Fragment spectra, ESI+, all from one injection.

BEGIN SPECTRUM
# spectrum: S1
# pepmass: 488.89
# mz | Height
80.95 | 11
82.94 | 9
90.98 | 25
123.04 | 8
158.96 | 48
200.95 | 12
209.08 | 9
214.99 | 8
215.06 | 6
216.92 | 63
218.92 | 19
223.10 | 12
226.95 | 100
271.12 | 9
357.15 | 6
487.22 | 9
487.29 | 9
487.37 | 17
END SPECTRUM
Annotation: Likely inorganic or metal-containing ion. Estimated probability 0.80. Eluted at 12.7 min.

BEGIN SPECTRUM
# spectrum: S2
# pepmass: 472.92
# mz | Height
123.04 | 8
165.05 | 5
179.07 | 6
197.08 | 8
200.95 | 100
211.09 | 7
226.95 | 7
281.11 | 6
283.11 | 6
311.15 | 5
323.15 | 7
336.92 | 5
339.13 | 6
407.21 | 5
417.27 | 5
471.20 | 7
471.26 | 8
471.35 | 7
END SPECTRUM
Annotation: Likely inorganic or metal-containing ion. A better scan would help confirm this. Estimated probability 0.68. Eluted at 12.8 min.

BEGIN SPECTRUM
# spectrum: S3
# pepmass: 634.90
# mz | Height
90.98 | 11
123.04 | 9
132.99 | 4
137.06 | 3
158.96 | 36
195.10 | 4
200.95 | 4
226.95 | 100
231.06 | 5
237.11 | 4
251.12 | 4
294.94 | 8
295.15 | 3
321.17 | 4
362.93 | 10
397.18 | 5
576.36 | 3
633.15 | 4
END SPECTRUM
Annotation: Likely inorganic or metal-containing ion. Estimated probability 0.80. Eluted at 12.8 min.

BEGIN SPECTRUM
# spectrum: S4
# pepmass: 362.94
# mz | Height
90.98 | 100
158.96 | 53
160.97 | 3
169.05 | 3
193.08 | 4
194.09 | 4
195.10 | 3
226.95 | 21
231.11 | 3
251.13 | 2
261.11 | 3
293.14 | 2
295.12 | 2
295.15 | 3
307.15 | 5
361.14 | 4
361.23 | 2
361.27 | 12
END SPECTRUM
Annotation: Likely inorganic or metal-containing ion. Estimated probability 0.80. Eluted at 12.8 min.

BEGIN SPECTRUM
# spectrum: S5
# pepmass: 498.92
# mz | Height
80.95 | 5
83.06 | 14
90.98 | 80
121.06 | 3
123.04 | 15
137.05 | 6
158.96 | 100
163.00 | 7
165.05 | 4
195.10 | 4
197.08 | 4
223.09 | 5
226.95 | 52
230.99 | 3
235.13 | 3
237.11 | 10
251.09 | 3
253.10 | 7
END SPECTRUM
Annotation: Likely inorganic or metal-containing ion. Estimated probability 0.80. Eluted at 12.9 min.

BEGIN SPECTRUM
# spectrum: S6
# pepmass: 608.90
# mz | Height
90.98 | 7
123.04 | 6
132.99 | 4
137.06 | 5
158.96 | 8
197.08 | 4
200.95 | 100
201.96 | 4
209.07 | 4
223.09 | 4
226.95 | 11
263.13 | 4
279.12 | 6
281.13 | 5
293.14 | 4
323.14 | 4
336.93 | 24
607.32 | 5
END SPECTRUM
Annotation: Likely inorganic or metal-containing ion. Estimated probability 0.80. Eluted at 13.0 min.

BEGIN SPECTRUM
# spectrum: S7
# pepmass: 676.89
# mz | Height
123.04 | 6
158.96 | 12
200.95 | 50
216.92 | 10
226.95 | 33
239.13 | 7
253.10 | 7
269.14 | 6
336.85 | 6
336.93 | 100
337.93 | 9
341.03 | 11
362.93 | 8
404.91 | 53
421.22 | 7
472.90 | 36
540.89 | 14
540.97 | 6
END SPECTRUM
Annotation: Likely inorganic or metal-containing ion. Estimated probability 0.80. Eluted at 13.0 min.

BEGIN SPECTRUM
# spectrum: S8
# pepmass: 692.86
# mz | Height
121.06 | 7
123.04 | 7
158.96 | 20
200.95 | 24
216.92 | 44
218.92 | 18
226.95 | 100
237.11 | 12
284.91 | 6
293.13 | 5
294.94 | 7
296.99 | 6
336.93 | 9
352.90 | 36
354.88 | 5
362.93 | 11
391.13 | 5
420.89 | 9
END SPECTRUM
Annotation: Likely inorganic or metal-containing ion. Estimated probability 0.80. Eluted at 13.1 min.

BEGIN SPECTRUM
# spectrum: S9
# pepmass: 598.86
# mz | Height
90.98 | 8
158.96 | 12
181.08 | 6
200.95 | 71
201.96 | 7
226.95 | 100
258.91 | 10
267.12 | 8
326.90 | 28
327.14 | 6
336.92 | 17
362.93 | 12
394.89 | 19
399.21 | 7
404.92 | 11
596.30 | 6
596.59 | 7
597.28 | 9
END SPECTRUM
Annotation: Likely inorganic or metal-containing ion. Estimated probability 0.80. Eluted at 13.1 min.

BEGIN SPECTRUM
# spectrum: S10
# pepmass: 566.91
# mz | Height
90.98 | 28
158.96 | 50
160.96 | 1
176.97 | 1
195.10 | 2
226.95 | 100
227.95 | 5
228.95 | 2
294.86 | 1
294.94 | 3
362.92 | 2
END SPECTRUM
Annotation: Likely inorganic or metal-containing ion. Estimated probability 0.80. Eluted at 13.2 min.

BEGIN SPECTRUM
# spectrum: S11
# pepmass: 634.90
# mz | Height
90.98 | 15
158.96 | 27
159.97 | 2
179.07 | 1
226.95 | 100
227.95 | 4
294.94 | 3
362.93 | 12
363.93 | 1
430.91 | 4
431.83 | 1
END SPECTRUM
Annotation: Likely inorganic or metal-containing ion. Estimated probability 0.80. Eluted at 13.2 min.

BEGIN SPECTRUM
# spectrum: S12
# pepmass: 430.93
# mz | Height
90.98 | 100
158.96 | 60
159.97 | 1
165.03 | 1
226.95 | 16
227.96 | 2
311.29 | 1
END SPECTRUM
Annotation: Likely inorganic or metal-containing ion. Estimated probability 0.80. Eluted at 13.2 min.

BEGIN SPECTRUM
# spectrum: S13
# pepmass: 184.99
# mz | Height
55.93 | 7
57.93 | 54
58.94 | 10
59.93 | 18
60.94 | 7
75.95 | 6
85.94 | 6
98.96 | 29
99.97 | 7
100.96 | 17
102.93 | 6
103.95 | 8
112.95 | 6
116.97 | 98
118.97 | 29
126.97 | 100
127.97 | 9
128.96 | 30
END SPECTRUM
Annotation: Likely inorganic or metal-containing ion. Estimated probability 0.80. Eluted at 13.3 min.

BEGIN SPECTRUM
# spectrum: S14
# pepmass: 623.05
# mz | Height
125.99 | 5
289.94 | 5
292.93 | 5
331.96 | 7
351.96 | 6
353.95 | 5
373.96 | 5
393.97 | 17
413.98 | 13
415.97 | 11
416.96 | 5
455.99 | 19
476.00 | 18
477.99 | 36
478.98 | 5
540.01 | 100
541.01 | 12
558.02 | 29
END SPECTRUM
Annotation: Likely inorganic or metal-containing ion. A better scan would help confirm this. Estimated probability 0.64. Eluted at 13.4 min.

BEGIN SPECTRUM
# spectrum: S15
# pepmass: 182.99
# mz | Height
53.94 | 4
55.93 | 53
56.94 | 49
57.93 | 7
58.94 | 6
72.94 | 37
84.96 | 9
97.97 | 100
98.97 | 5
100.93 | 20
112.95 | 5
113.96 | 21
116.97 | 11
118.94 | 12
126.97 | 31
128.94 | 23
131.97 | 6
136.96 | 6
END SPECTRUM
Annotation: Likely inorganic or metal-containing ion. Estimated probability 0.80. Eluted at 13.4 min.

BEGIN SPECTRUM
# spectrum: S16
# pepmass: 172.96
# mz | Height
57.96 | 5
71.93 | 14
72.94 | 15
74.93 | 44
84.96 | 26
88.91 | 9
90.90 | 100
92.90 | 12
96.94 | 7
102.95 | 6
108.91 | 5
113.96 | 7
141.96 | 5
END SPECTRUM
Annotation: Likely inorganic or metal-containing ion. Estimated probability 0.80. Eluted at 13.5 min.

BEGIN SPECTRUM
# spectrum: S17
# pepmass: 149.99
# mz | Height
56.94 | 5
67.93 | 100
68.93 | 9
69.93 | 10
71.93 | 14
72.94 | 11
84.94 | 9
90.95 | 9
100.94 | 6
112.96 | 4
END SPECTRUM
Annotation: Likely inorganic or metal-containing ion. Estimated probability 0.80. Eluted at 13.5 min.

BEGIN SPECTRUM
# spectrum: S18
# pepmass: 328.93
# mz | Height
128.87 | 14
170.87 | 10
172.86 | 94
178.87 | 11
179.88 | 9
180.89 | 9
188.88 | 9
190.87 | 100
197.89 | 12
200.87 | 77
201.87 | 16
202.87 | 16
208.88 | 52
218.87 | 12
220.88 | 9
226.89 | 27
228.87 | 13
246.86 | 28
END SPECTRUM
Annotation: Likely inorganic or metal-containing ion. Estimated probability 0.80. Eluted at 13.5 min.

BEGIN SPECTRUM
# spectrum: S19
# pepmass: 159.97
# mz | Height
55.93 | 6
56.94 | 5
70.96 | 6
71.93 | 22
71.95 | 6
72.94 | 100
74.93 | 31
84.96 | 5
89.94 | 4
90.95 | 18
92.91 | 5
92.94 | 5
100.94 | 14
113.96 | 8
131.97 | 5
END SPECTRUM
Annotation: Likely inorganic or metal-containing ion. Estimated probability 0.80. Eluted at 13.5 min.

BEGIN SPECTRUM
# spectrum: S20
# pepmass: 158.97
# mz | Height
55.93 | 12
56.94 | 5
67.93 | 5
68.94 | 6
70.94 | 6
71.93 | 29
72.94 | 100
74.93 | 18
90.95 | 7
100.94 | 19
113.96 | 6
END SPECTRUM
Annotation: Likely inorganic or metal-containing ion. Estimated probability 0.80. Eluted at 13.7 min.

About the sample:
Mass spectrometer: maXis
Study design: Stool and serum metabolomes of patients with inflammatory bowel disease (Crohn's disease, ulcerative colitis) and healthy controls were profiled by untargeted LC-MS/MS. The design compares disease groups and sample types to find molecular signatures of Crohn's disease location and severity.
Sample: run type: blank
Data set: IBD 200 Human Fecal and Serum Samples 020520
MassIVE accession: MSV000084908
